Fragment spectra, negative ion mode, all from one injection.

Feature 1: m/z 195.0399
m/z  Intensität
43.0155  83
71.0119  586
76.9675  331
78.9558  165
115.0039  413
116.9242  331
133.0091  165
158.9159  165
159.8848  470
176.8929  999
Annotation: Low-mass fragments fit 71.0119 C3H3O2-. No confident formula. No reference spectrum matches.

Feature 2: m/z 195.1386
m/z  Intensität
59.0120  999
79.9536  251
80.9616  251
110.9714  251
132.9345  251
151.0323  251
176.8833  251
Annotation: Likely formula C12H20O2 ([M-H]-, ion C12H19O2-). Some main peaks are unassigned, so the spectrum may be mixed.

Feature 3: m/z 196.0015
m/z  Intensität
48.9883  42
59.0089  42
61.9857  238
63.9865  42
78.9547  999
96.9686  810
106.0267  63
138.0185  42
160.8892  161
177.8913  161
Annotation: Tentative composition C4H7NO6P-. Some main peaks are unassigned, so the spectrum may be mixed.

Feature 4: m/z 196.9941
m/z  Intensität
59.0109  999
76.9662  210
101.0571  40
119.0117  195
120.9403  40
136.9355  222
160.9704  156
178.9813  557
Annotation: Likely inorganic or metal-containing ion.

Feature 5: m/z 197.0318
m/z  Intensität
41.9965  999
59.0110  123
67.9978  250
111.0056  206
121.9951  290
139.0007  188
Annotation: Tentative composition C6H5N4O4-. Some main peaks are unassigned, so the spectrum may be mixed.

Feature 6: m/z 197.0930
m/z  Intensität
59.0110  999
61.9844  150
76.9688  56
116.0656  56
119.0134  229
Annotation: Tentative composition C9H13N2O3-. Some main peaks are unassigned, so the spectrum may be mixed.

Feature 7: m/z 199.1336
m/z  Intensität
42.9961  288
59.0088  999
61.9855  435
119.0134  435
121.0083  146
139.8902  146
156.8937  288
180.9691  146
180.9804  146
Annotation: Tentative composition C11H19O3-. Some main peaks are unassigned, so the spectrum may be mixed.

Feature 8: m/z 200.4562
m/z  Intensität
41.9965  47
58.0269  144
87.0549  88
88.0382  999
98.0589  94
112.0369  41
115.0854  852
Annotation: No confident formula. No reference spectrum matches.

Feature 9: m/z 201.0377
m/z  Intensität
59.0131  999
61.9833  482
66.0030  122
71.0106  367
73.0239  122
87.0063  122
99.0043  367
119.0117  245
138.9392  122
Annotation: Low-mass fragments fit 87.0063 C3H3O3-, 59.0131 C2H3O2-. No confident formula. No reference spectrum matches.

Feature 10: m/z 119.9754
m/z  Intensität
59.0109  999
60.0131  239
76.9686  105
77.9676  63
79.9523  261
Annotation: Tentative composition C2H2NO3S-. Some main peaks are unassigned, so the spectrum may be mixed.

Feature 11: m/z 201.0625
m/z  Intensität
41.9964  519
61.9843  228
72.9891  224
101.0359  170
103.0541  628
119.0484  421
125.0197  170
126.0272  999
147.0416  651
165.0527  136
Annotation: Low-mass fragments fit 103.0541 C8H7-. No confident formula. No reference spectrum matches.

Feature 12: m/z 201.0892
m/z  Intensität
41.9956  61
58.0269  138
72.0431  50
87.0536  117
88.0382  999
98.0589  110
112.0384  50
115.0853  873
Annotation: [M-H]- of C8H14N2O4; probably 2-[[(2S)-2-acetamidopropanoyl]amino]propanoic acid, CC(=O)NC(C)C(=O)NC(C)C(=O)O or a near isomer. Likely class: Carboxylic acids and derivatives.
Candidates for C8H14N2O4 [M-H]-, with the chance of each: 2-[[(2S)-2-acetamidopropanoyl]amino]propanoic acid, CC(=O)NC(C)C(=O)NC(C)C(=O)O (0.72) | something else (0.28)
Peak assignments: m/z 88.0382 C3H6NO2- (C5H7NO2 lost) | m/z 98.0589 C5H8NO- (C3H5NO3 lost) | m/z 112.0384 C5H6NO2- (C3H7NO2 lost) | m/z 115.0853 C5H11N2O- (C3H2O3 lost)

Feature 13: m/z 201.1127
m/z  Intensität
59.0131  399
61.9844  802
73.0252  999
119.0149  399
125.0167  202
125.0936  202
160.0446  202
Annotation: Likely formula C10H18O4 ([M-H]-, ion C10H17O4-). Some main peaks are unassigned, so the spectrum may be mixed.

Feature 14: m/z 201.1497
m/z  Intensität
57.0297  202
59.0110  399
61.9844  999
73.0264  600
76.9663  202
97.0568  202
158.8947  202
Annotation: Tentative composition C11H21O3-. Some main peaks are unassigned, so the spectrum may be mixed.

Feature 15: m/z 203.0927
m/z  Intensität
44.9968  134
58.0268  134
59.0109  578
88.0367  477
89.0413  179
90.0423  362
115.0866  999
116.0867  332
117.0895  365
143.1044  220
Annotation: Tentative composition C9H15O5-. Some main peaks are unassigned, so the spectrum may be mixed.
